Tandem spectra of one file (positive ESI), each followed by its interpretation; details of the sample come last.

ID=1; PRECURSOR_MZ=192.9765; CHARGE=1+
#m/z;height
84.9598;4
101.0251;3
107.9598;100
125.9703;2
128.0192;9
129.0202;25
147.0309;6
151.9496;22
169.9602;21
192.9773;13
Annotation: Likely calcium adduct ion: CaC3H4N3O3Na+. Elutes at 0.6 min.

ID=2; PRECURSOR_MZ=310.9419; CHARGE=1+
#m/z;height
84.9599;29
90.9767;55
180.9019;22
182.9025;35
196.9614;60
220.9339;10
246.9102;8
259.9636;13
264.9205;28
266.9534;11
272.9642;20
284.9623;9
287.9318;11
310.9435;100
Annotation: Reads as inorganic or metal-containing ion. Elutes at 0.6 min.

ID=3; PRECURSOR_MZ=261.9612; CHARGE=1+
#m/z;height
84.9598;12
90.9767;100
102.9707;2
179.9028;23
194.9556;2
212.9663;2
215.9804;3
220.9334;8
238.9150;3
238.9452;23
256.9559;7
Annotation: Reads as inorganic or metal-containing ion. Elutes at 0.6 min.

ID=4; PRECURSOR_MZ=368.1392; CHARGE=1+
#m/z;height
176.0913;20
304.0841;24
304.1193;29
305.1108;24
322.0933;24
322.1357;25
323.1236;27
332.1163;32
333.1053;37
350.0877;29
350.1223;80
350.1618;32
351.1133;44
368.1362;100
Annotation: Losses from the precursor: NH3 to 351.1133. Elutes at 2.0 min.

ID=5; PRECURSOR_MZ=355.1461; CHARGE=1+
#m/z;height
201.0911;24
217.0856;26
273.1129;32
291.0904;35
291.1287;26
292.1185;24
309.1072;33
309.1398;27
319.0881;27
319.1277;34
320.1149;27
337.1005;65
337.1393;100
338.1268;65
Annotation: Likely calcium adduct ion: CaC13H31O6S+. Elutes at 2.2 min.

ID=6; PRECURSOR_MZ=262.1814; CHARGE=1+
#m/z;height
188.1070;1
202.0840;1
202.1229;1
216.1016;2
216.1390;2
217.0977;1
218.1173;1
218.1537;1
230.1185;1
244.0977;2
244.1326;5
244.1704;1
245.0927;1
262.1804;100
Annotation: Losses from the precursor: H2O to 244.1704, C2H6O to 216.1390. Elutes at 2.4 min.

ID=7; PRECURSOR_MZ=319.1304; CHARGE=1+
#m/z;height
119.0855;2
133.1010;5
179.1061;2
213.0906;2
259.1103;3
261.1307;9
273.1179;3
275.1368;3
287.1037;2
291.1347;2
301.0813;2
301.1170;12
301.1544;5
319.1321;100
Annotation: Losses from the precursor: CO to 291.1347, CH4O to 287.1037, C2H4O2 to 259.1103. Fragments with one fitting formula: 133.1010 C10H13+, 119.0855 C9H11+. Elutes at 2.5 min.

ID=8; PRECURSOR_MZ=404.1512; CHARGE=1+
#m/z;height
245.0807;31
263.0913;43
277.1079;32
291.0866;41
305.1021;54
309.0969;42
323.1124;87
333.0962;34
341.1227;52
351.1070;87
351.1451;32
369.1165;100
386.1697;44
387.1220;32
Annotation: Reads as metal adduct ion. Elutes at 2.8 min.

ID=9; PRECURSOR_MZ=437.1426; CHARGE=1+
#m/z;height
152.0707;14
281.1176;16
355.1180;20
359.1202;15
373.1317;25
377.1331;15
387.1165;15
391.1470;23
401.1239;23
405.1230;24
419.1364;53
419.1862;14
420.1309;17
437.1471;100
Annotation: Likely calcium adduct ion: CaC15H29N2O10+. Elutes at 2.8 min.

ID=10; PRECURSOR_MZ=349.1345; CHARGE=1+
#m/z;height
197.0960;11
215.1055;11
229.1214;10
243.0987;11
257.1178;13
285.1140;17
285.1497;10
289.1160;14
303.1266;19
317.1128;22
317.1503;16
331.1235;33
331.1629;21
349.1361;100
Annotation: Likely calcium adduct ion: CaC12H27N3O4S+. Elutes at 3.0 min.

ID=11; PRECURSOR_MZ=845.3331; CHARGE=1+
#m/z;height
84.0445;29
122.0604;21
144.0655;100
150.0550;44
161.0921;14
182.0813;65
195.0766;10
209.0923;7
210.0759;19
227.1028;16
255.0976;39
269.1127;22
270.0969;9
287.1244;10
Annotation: Fragments with one fitting formula: 161.0921 C6H13N2O3+, 144.0655 C6H10NO3+, 122.0604 C7H8NO+, 84.0445 C4H6NO+. Often a marker: 84.0445 (glutamate or glutamine fragment); isomers are possible. Elutes at 3.2 min.

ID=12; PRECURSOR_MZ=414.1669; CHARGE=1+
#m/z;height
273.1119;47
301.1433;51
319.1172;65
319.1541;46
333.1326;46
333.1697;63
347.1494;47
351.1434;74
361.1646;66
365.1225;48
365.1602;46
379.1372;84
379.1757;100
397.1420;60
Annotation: Reads as metal adduct ion. Elutes at 4.1 min.

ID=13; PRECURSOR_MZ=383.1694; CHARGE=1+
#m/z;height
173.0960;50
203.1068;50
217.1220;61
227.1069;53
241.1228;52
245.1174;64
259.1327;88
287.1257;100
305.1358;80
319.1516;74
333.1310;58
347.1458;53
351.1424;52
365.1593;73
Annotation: Likely formula C19H26O8 ([M+H]+, ion C19H27O8+). Elutes at 4.2 min.
Peak assignments: 173.0960: C12H13O+ | 203.1068: C13H15O2+ (loss of C6H12O6) | 217.1220: C14H17O2+ (loss of C5H10O6) | 241.1228: C16H17O2+ (loss of C3H10O6) | 245.1174: C15H17O3+ (loss of C4H10O5) | 259.1327: C16H19O3+ (loss of C3H8O5) | 351.1424: C18H23O7+ (loss of CH4O) | 365.1593: C19H25O7+ (loss of H2O)

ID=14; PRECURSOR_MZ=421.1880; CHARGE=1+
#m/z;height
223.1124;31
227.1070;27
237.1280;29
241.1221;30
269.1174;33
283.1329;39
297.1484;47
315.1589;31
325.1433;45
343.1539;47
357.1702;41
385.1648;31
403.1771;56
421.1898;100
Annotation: Likely formula C22H28O8 ([M+H]+, ion C22H29O8+). Elutes at 4.3 min.
Peak assignments: 223.1124: C16H15O+ (loss of C6H14O7) | 227.1070: C15H15O2+ (loss of C7H14O6) | 237.1280: C17H17O+ (loss of C5H12O7) | 241.1221: C16H17O2+ (loss of C6H12O6) | 269.1174: C17H17O3+ (loss of C5H12O5) | 283.1329: C18H19O3+ (loss of C4H10O5) | 297.1484: C19H21O3+ (loss of C3H8O5) | 315.1589: C19H23O4+ (loss of C3H6O4) | 325.1433: C20H21O4+ (loss of C2H8O4) | 343.1539: C20H23O5+ (loss of C2H6O3) | 357.1702: C21H25O5+ (loss of CH2O2 + H2O) | 385.1648: C22H25O6+ (loss of 2 H2O) | 421.1898: C22H29O8+ (precursor)

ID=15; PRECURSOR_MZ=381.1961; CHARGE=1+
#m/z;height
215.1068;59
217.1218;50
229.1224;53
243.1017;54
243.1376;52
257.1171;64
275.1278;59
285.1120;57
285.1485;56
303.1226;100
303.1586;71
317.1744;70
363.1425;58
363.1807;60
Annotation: Likely calcium adduct ion: CaC14H35N3O4S+. Elutes at 4.4 min.

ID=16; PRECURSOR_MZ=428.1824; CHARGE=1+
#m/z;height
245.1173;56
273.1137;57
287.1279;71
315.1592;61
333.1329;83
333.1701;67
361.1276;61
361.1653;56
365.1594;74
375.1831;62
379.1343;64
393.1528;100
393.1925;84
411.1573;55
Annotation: Reads as metal adduct ion. Elutes at 4.6 min.

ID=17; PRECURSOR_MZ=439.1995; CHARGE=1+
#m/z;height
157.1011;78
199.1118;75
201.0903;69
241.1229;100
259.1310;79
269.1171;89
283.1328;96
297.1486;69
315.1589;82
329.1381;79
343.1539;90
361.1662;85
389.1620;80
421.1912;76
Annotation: Likely calcium adduct ion: CaC18H38NO6Cl+. Elutes at 4.7 min.

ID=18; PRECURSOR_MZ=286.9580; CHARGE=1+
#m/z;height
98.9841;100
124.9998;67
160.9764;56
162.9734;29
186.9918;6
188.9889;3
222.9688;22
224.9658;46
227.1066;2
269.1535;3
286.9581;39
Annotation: Tentatively Tris(2-chloroethyl) phosphate, O=P(OCCCl)(OCCCl)OCCCl (C6H12Cl3O4P, [M+H]+). The selected precursor is its M+2 isotope peak. Elutes at 4.9 min.

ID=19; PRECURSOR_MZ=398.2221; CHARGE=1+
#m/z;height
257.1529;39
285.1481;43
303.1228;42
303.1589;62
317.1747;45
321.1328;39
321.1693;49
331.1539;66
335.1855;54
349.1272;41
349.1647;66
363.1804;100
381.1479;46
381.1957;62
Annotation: Likely calcium adduct ion: CaC16H39N2O4Cl+. Elutes at 5.1 min.

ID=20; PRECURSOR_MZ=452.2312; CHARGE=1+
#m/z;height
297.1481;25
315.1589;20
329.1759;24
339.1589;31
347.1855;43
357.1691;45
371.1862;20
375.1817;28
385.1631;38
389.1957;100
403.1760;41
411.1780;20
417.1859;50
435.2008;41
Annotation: No annotation. Elutes at 5.3 min.

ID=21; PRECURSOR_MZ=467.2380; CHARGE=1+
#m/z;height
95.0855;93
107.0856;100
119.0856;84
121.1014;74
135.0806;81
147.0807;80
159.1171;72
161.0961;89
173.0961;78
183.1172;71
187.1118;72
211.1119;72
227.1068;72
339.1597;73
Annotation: Tentative composition C23H35N2O8+. This ion alone may not settle the call. Elutes at 5.3 min.
Peak assignments: 95.0855: C7H11+ | 107.0856: C8H11+ | 119.0856: C9H11+ | 121.1014: C9H13+ | 135.0806: C9H11O+ | 147.0807: C10H11O+ | 159.1171: C12H15+ | 161.0961: C11H13O+ | 173.0961: C12H13O+ | 183.1172: C14H15+ | 187.1118: C13H15O+ | 211.1119: C15H15O+ | 227.1068: C15H15O2+ | 339.1597: C21H23O4+ (loss of C2H12N2O4)

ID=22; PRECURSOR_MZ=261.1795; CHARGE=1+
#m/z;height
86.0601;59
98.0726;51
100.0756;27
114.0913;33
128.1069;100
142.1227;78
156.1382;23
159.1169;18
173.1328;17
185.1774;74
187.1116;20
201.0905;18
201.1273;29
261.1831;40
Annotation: Likely formula C12H24N2O4 ([M+H]+, ion C12H25N2O4+). Elutes at 5.6 min.
Peak assignments: 86.0601: C4H8NO+ (loss of C8H17NO3) | 100.0756: C5H10NO+ (loss of C7H15NO3) | 114.0913: C6H12NO+ (loss of C6H13NO3) | 128.1069: C7H14NO+ (loss of C5H11NO3) | 142.1227: C8H16NO+ (loss of C4H9NO3) | 156.1382: C9H18NO+ (loss of C3H7NO3) | 261.1831: C12H25N2O4+ (precursor)

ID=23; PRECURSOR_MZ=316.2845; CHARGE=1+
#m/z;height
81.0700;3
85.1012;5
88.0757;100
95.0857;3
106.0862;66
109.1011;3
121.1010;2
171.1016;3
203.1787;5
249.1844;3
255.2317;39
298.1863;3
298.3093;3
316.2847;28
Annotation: Likely N,N-bis(2-hydroxyethyl)tetradecanamide, CCCCCCCCCCCCCC(=O)N(CCO)CCO or a close isomer (C18H37NO3, [M+H]+). Elutes at 5.7 min.
Chance of each structure for C18H37NO3 [M+H]+: N,N-bis(2-hydroxyethyl)tetradecanamide, CCCCCCCCCCCCCC(=O)N(CCO)CCO (0.71) | something else (0.29)
Peak assignments: 85.1012: C6H13+ | 88.0757: C4H10NO+ | 106.0862: C4H12NO2+ | 203.1787: C15H23+ (loss of C3H15NO3) | 255.2317: C16H31O2+ (loss of C2H7NO) | 316.2847: C18H38NO3+ (precursor)

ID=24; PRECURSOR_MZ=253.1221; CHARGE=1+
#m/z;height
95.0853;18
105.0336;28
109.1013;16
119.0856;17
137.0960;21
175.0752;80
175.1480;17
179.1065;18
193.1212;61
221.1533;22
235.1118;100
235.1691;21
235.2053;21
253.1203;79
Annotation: Losses from the precursor: H2O to 235.1118, C6H6 to 175.0752. Fragments with one fitting formula: 119.0856 C9H11+, 95.0853 C7H11+. Elutes at 5.7 min.

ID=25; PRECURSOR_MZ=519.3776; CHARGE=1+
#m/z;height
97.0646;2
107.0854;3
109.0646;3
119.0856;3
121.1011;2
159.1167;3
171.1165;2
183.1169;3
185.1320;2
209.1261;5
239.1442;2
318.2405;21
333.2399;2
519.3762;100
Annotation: Tentative composition C28H52N2NaO5+. This ion alone may not settle the call. Elutes at 5.8 min.
Peak assignments: 97.0646: C6H9O+ | 107.0854: C8H11+ | 109.0646: C7H9O+ | 119.0856: C9H11+ | 121.1011: C9H13+ | 159.1167: C12H15+ | 171.1165: C13H15+ | 183.1169: C14H15+ | 185.1320: C14H17+ | 209.1261: C9H18N2NaO2+ | 318.2405: C18H33NNaO2+ | 519.3762: C28H52N2NaO5+ (precursor)

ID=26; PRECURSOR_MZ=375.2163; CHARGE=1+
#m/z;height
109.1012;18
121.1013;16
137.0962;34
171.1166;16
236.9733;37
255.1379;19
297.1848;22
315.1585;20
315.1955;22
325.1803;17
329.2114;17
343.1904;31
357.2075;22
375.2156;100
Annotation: Ion formula C22H31O5+; adduct and structure open. Elutes at 5.8 min.
Peak assignments: 109.1012: C8H13+ | 121.1013: C9H13+ | 137.0962: C9H13O+ | 171.1166: C13H15+ | 255.1379: C17H19O2+ (loss of C5H12O3) | 297.1848: C20H25O2+ (loss of C2H6O3) | 315.1585: C19H23O4+ (loss of C3H8O) | 315.1955: C20H27O3+ (loss of C2H4O2) | 325.1803: C21H25O3+ (loss of CH6O2) | 329.2114: C21H29O3+ (loss of CH2O2) | 343.1904: C21H27O4+ (loss of CH4O) | 357.2075: C22H29O4+ (loss of H2O) | 375.2156: C22H31O5+ (precursor)

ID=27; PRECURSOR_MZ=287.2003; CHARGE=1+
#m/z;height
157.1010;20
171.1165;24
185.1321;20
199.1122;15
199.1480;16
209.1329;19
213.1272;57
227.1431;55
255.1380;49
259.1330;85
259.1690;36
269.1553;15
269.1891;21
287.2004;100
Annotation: Ion formula C19H27O2+; adduct and structure open. Elutes at 5.9 min.
Peak assignments: 157.1010: C12H13+ (loss of C7H14O2) | 171.1165: C13H15+ (loss of C6H12O2) | 185.1321: C14H17+ (loss of C5H10O2) | 199.1122: C14H15O+ (loss of C5H12O) | 199.1480: C15H19+ (loss of C4H8O2) | 209.1329: C16H17+ (loss of C3H10O2) | 213.1272: C15H17O+ (loss of C4H10O) | 227.1431: C16H19O+ (loss of C3H8O) | 259.1690: C17H23O2+ (loss of C2H4) | 269.1891: C19H25O+ (loss of H2O) | 287.2004: C19H27O2+ (precursor)

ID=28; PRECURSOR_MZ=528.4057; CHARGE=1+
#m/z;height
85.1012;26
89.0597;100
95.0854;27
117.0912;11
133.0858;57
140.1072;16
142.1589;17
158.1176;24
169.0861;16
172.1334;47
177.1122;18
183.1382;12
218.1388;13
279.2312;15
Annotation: Fragments with one fitting formula: 172.1334 C9H18NO2+, 158.1176 C8H16NO2+, 142.1589 C9H20N+, 140.1072 C8H14NO+, 133.0858 C6H13O3+, 117.0912 C6H13O2+, 95.0854 C7H11+, 89.0597 C4H9O2+, 85.1012 C6H13+. Often a marker: 133.0858 (polyethylene glycol unit), 89.0597 (polyethylene glycol unit); isomers are possible. Elutes at 6.0 min.

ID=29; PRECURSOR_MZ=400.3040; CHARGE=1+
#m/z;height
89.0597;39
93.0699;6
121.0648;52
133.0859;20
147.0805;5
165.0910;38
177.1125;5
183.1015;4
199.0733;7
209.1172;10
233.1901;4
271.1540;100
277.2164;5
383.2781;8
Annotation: Likely Triton X-45(n=4), CC(C)(C)CC(C)(C)c1ccc(OCCOCCOCCOCCO)cc1 (C22H38O5, [M+NH4]+). Likely class: Benzene and substituted derivatives. Elutes at 6.0 min.
Chance of each structure for C22H38O5 [M+NH4]+: Triton X-45(n=4), CC(C)(C)CC(C)(C)c1ccc(OCCOCCOCCOCCO)cc1 (0.78) | something else (0.22)
Peak assignments: 93.0699: C7H9+ | 121.0648: C8H9O+ | 147.0805: C10H11O+ | 165.0910: C10H13O2+ | 209.1172: C12H17O3+ (loss of C10H25NO2) | 271.1540: C14H23O5+ (piece *c1ccc(OCCOCCOCCOCCO)cc1) | 383.2781: C22H39O5+ (loss of NH3)

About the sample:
Source given for the study: environmental samples
Acquired on: Q Exactive
Preparation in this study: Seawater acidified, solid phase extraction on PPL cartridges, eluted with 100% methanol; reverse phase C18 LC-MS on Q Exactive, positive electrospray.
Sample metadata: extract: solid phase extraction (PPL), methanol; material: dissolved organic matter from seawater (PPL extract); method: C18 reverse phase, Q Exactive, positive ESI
Study: Lab ETNP 2017 and 2018
